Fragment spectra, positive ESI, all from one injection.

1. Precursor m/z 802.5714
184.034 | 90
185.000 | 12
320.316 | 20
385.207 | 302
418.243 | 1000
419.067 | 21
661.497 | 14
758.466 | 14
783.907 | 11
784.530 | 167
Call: A weak lead: PE 42:6, C47H82NO8P, [M+H-H2O]+. Estimated probability 0.59. Elutes at 21.3 min.

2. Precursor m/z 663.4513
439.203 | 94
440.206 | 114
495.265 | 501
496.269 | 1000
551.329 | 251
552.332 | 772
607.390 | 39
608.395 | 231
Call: Likely Tris(2,4-di-tert-butylphenyl)phosphate, CC(C)(C)c1ccc(OP(=O)(Oc2ccc(C(C)(C)C)cc2C(C)(C)C)Oc2ccc(C(C)(C)C)cc2C(C)(C)C)c(C(C)(C)C)c1 (C42H63O4P, [M+H]+). Elutes at 21.2 min.

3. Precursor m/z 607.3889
383.140 | 27
439.203 | 240 = C26H32O4P+ (loss of C12H24)
495.265 | 1000 = C30H40O4P+ (loss of C8H16)
551.328 | 264 = C34H48O4P+ (loss of C4H8)
607.390 | 22 = precursor
Call: C38H56O4P+; most likely C38H55O4P as [M+H]+. No structure assigned. Estimated probability 0.88. Elutes at 21.0 min.
Structure candidates for C38H55O4P [M+H]+, most likely first: CC(C)(C)c1ccc(OP(=O)(Oc2ccc(C(C)(C)C)cc2C(C)(C)C)Oc2ccc(C(C)(C)C)cc2C(C)(C)C)cc1 (in silico), p=0.16 | (2-tert-butylphenyl) bis(2,4-ditert-butylphenyl) phosphate, CC(C)(C)c1ccc(OP(=O)(Oc2ccccc2C(C)(C)C)Oc2ccc(C(C)(C)C)cc2C(C)(C)C)c(C(C)(C)C)c1, p=0.04 | other, p=0.80

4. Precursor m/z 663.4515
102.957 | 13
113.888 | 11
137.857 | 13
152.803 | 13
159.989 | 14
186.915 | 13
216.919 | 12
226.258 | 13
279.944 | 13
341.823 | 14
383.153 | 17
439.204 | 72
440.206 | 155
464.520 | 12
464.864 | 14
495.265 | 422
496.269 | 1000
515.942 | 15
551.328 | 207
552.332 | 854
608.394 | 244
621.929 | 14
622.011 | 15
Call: Likely Tris(2,4-di-tert-butylphenyl)phosphate, CC(C)(C)c1ccc(OP(=O)(Oc2ccc(C(C)(C)C)cc2C(C)(C)C)Oc2ccc(C(C)(C)C)cc2C(C)(C)C)c(C(C)(C)C)c1 (C42H63O4P, [M+H]+). Elutes at 21.3 min.

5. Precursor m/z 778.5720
320.333 | 18
361.259 | 222
387.290 | 134 = C25H39O3+
392.260 | 286 = C26H34NO2+
418.284 | 1000
419.028 | 24
637.510 | 43
760.547 | 184
Call: Best ion formula, uncertain: C45H81NO7P+. Estimated probability 0.81. Elutes at 21.7 min.

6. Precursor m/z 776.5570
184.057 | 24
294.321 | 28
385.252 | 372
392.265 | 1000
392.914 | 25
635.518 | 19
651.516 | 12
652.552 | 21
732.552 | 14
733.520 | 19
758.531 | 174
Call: Best ion formula, uncertain: C45H79NO7P+. A better scan would help confirm this. Elutes at 21.4 min.

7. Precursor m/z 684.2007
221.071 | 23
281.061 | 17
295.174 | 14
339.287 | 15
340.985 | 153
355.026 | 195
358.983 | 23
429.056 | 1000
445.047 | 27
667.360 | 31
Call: Reads as siloxane background ion. A better scan would help confirm this. Estimated probability 0.93. Elutes at 21.6 min.

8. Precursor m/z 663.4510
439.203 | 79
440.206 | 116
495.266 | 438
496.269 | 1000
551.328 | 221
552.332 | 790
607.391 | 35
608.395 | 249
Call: Likely Tris(2,4-di-tert-butylphenyl)phosphate, CC(C)(C)c1ccc(OP(=O)(Oc2ccc(C(C)(C)C)cc2C(C)(C)C)Oc2ccc(C(C)(C)C)cc2C(C)(C)C)c(C(C)(C)C)c1 (C42H63O4P, [M+H]+). Elutes at 21.0 min.

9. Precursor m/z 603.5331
133.071 | 83
135.083 | 93
137.076 | 95
147.107 | 106
149.080 | 136 = C6H13O4+
151.173 | 64
161.109 | 107
163.109 | 134
165.198 | 50
173.145 | 59
175.175 | 132
177.219 | 90
189.182 | 92
191.192 | 64
199.169 | 47 = C12H23O2+
235.225 | 57
245.296 | 214
249.198 | 167
263.237 | 1000 = C18H31O+
267.235 | 495
283.283 | 51
301.275 | 67
319.241 | 829 = C24H31+
335.361 | 48
341.355 | 46
511.510 | 46 = C33H67O3+ (loss of C6H4O)
529.512 | 272
547.546 | 123 = C37H71O2+ (loss of C2O2)
Call: Best ion formula, uncertain: C39H71O4+. Estimated probability 0.89. Elutes at 21.1 min.

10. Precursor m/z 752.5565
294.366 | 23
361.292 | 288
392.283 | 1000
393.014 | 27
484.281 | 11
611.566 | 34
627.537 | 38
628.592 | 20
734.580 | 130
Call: A weak lead: PE 38:3, C43H80NO8P, [M+H-H2O]+. Estimated probability 0.56. Elutes at 21.8 min.

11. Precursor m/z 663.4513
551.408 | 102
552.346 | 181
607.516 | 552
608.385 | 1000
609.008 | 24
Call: The ion is C42H64O4P+. A better scan would help confirm this. Some main peaks are unassigned, so the spectrum may be mixed. Elutes at 21.2 min.

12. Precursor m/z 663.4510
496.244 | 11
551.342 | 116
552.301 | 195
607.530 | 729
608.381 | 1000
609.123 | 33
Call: The ion is C42H64O4P+. A better scan would help confirm this. Some main peaks are unassigned, so the spectrum may be mixed. Elutes at 21.0 min.

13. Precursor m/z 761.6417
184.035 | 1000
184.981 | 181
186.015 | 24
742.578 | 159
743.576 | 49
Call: Best ion formula, uncertain: C43H88N2O6P+. What was isolated is the M+2 isotope of that ion. Elutes at 21.8 min.

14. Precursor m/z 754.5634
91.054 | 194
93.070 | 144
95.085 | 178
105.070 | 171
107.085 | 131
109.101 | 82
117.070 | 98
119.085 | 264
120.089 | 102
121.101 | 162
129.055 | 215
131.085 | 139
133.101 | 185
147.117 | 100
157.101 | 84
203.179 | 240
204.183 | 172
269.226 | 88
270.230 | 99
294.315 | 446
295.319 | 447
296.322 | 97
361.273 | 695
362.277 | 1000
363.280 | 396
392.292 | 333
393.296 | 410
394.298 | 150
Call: By mass alone: 157.101 C12H13+, 147.117 C11H15+, 133.101 C10H13+, 131.085 C10H11+, 129.055 C6H9O3+, 121.101 C9H13+, 119.085 C9H11+, 117.070 C9H9+, 109.101 C8H13+, 107.085 C8H11+, 105.070 C8H9+, 95.085 C7H11+, 93.070 C7H9+, 91.054 C7H7+. Formula: undetermined. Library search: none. Elutes at 21.7 min.

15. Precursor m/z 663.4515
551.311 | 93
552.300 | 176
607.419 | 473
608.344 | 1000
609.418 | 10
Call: The ion is C42H64O4P+. A better scan would help confirm this. Some main peaks are unassigned, so the spectrum may be mixed. Elutes at 21.3 min.

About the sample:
Species: Homo sapiens
Extract: modified Folch chloroform/methanol
Method: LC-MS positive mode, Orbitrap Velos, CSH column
Material: plasma
Data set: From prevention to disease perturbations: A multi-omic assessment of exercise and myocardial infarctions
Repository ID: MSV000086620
